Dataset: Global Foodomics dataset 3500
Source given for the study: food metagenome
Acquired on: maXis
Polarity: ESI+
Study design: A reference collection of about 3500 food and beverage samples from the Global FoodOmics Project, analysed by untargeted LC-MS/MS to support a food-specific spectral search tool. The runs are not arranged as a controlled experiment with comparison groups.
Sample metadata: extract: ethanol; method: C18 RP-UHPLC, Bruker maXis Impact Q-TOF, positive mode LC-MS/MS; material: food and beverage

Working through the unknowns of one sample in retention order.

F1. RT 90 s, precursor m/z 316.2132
84.0827 5
85.0660 11 C5H9O+
99.0417 5
102.0933 10
115.0407 13
123.1149 5
140.0676 7
144.0647 8
149.0598 10 C9H9O2+
159.0665 39 C7H11O4+
160.0733 6
176.0920 23 C7H14NO4+
193.0467 4
205.0364 5
216.1235 100 C10H18NO4+
217.1294 11
223.0283 5
316.2121 31 precursor
ID: Tentatively COC(=O)CCC(=O)OCCN1C(C)(C)CC(O)CC1(C)C or a related isomer (C16H29NO5, [M+H]+). A better scan would help confirm this.
Ranked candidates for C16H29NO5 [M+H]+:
  COC(=O)CCC(=O)OCCN1C(C)(C)CC(O)CC1(C)C 0.32
  C=C(CC(=O)OC)OOCCN1C(C)(C)CC(O)CC1(C)C 0.14
  something else 0.54

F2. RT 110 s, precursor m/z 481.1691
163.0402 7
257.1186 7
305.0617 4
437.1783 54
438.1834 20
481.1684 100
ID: Ion formula C21H30NaO11+; adduct and structure open. A better scan would help confirm this.

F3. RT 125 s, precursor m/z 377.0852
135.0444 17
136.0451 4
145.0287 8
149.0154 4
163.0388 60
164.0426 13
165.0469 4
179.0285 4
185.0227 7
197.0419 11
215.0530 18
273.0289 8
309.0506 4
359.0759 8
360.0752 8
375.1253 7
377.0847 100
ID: Ion formula C16H18NaO9+; adduct and structure open. A better scan would help confirm this.

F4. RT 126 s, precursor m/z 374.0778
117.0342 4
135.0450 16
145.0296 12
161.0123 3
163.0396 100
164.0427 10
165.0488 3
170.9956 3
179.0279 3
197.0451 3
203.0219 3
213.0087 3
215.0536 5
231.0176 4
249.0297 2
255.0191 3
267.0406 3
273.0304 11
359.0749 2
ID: Formula candidates: C15H15F3N3O3S+, score 0.74. The first would be C15H14F3N3O3S as [M+H]+. Under C15H15F3N3O3S+: assigned ions: 273.0304 C14H7F2N2S+, 135.0450 C8H7O2+.

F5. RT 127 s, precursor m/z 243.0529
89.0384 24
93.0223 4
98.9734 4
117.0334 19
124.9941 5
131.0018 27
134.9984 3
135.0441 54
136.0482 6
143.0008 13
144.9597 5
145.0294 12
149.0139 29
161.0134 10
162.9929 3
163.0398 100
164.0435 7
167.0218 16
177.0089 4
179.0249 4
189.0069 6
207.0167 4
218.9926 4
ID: Likely calcium adduct ion: CaC7H13N3O4+.

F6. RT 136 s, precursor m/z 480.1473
145.0309 6
149.0154 6
163.0368 14 C7H8NaO3+
203.0285 6
347.0920 20
374.1003 8
429.0638 5
480.1495 100 precursor
ID: [M+Na]+ of C20H27NO11; probably amygdalin, N#CC(OC1OC(COC2OC(CO)C(O)C(O)C2O)C(O)C(O)C1O)c1ccccc1 or a near isomer. Class: Organooxygen compounds. A better scan would help confirm this.
Ranked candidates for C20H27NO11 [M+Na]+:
  amygdalin, N#CC(OC1OC(COC2OC(CO)C(O)C(O)C2O)C(O)C(O)C1O)c1ccccc1 0.10
  something else 0.90

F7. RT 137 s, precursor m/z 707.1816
139.0405 2
147.0431 3
163.0408 3
203.0354 5 C11H7O4+
251.0711 2
269.0839 9
270.0855 2
295.0609 100 C17H11O5+
296.0633 20
297.0722 3
313.0687 12
323.0559 5 C18H11O6+
349.0881 2
350.1018 3
381.1166 11
485.1066 2
ID: C32H35O18+; most likely C32H34O18 as [M+H]+. No structure assigned. Class: Aryltetralin lignans.
Ranked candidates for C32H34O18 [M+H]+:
  O=C(OC1CC(O)(C(=O)O)CC(O)C1O)C1=Cc2cc(O)c(O)cc2C(c2ccc(O)c(O)c2)C1C(=O)OC1CC(O)(C(=O)O)CC(O)C1O 0.50
  O=C(C=Cc1cc(O)c2c(c1)C(c1ccc(O)c(O)c1)C(C(=O)OC1CC(O)(C(=O)O)CC(O)C1O)O2)OC1CC(O)(C(=O)O)CC(O)C1O 0.04
  O=C(C=Cc1ccc(O)c2c1C(C(=O)OC1CC(O)(C(=O)O)CC(O)C1O)C(c1ccc(O)c(O)c1)O2)OC1CC(O)(C(=O)O)CC(O)C1O 0.04
  O=C(C=Cc1cc(O)c2c(c1)C(C(=O)OC1CC(O)(C(=O)O)CC(O)C1O)C(c1ccc(O)c(O)c1)O2)OC1CC(O)(C(=O)O)CC(O)C1O 0.03
  something else 0.39

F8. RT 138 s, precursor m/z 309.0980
85.0293 3
119.0283 3
119.0501 17 C8H7O+
120.0551 4
131.0040 9
147.0449 100 C9H7O2+
148.0447 8
149.0124 12
163.0390 3
167.0236 8
291.0919 2
ID: Tentative composition C15H17O7+. Class: Cinnamic acids and derivatives.

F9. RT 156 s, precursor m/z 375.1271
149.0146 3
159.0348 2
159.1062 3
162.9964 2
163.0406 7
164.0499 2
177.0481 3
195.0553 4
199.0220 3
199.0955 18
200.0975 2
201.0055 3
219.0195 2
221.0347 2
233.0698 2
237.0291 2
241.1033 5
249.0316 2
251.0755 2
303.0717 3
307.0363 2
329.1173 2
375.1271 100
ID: C14H24NaO10+; most likely C14H24O10 as [M+Na]+. No structure assigned.

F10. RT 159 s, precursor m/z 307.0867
65.0409 3
92.0509 4 C6H6N+
93.0344 17 C6H5O+
95.0607 8 C5H7N2+
96.0685 11
108.0447 12 C6H6NO+
120.0450 44 C7H6NO+ (*c1ccc(NC=O)cc1)
121.0488 3
122.0715 8 C6H8N3+ (*Nc1nc(C)cc(C)n1)
123.0798 60 C6H9N3+•
124.0877 100 C6H10N3+ (*Nc1nc(C)cc(C)n1)
125.0726 6 C6H9N2O+
125.0874 6
136.0397 29 C7H6NO2+
138.0553 7 C7H8NO2+
147.0444 3
148.0515 49 C7H6N3O+
149.0541 4
184.0071 48 C7H6NO3S+ (*S(=O)(=O)c1ccc(NC=O)cc1)
185.0087 6
186.0346 20 C6H8N3O2S+ (*S(=O)(=O)Nc1nc(C)cc(C)n1)
204.0442 65
205.0458 4
212.1059 3
213.1143 11 C12H13N4+ (CH2O3S lost)
241.1097 55 C13H13N4O+ (H2O2S lost)
242.1117 10
307.0870 84 precursor
ID: [M+H]+ of C13H14N4O3S, probably Cc1cc(C)nc(NS(=O)(=O)c2ccc(NC=O)cc2)n1. Class: Benzene and substituted derivatives.
Ranked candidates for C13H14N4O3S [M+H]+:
  Cc1cc(C)nc(NS(=O)(=O)c2ccc(NC=O)cc2)n1 0.73
  something else 0.27

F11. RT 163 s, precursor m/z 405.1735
119.0504 20 C8H7O+
143.0034 5
147.0449 88 C9H7O2+
148.0465 8
161.0143 4
189.0054 6
231.0199 4
237.0257 4 C7H9O9+
249.0285 5
257.0374 10
349.0577 4
395.0667 7
405.1731 100 precursor
ID: Tentative composition C16H30NaO10+.

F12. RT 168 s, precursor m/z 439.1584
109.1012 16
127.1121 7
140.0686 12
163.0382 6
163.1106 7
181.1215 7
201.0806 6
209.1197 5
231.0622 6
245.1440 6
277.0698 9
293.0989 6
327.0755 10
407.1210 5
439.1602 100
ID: Tentative composition C19H28NaO10+. This ion alone may not settle the call.

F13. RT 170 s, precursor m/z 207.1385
67.0565 14
79.0554 11 C6H7+
91.0549 20 C7H7+
93.0702 21 C7H9+
95.0862 100 C7H11+
105.0710 32 C8H9+
107.0851 17
109.0664 5 C7H9O+ (C6H10O lost)
119.0858 25 C9H11+ (C4H8O2 lost)
121.0647 12 C8H9O+ (C5H10O lost)
121.1010 14 C9H13+ (C4H6O2 lost)
123.0816 34 C8H11O+ (C5H8O lost)
123.1165 7
131.0852 8
133.1029 9 C10H13+ (C3H6O2 lost)
135.0818 5 C9H11O+ (C4H8O lost)
137.0962 5 C9H13O+ (C4H6O lost)
146.1065 6
147.1163 9
149.0970 74 C10H13O+ (C3H6O lost)
150.1003 9
156.0934 7
159.0826 10
165.1301 6
171.1180 7 C13H15+ (2 H2O lost)
174.1057 11 C12H14O+•
189.1277 7 C13H17O+ (H2O lost)
207.1383 6 precursor
ID: C13H19O2+; most likely C13H18O2 as [M+H]+. No structure assigned.
Ranked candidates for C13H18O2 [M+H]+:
  4-Oxo-b-ionone, CC(=O)C=CC1=C(C)C(=O)CCC1(C)C 0.06
  3,5,5-trimethyl-4-[(E)-3-oxobut-1-enyl]cyclohex-3-en-1-one, CC(=O)C=CC1=C(C)CC(=O)CC1(C)C 0.04
  something else 0.90

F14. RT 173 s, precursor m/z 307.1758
67.0563 24
69.0379 4
81.0701 10 C6H9+
83.0870 4
84.0809 3
85.0298 18 C4H5O2+
85.0665 7
95.0835 4
97.0282 5 C5H5O2+
109.0300 3
109.1020 100 C8H13+
110.1050 7
123.1185 3
127.0390 6 C6H7O3+
127.1128 17 C8H15O+
131.0003 4
143.0980 4
145.0515 5
145.1223 5 C8H17O2+
149.0121 5
158.9960 4
202.1099 12
219.0161 4
ID: Ion formula C14H27O7+; adduct and structure open. A better scan would help confirm this.

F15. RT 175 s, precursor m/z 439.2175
71.0527 6
81.0718 6
83.0864 13 C6H11+
85.0287 7 C4H5O2+
97.0277 6
109.1021 100 C8H13+
110.1051 8
111.1190 5
127.0398 5 C6H7O3+
127.1123 32 C8H15O+
128.1161 5
129.1276 9 C8H17O+
133.0498 4 C5H9O4+
145.0480 10
265.0178 6
323.0520 6
ID: C19H35O11+; most likely C19H34O11 as [M+H]+. No structure assigned. Class: Fatty Acyls.
